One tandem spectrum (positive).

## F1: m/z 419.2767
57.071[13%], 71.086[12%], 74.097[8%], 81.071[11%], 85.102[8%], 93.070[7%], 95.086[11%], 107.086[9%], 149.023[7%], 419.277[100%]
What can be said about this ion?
Tentative composition C23H40NaO5+. This ion alone may not settle the call. (p = 0.66). Eluted at 574 s.

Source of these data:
Source given for the study: environmental samples
Instrument: Q Exactive HF
Preparation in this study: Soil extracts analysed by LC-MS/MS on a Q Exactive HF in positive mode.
Material: forest soil
Method: positive mode LC-MS/MS, Q Exactive HF
Setting: forest
Dataset: Tuebingen Forest Soil Meta-Metabolome
Keywords: Soil, Meta-Metabolome
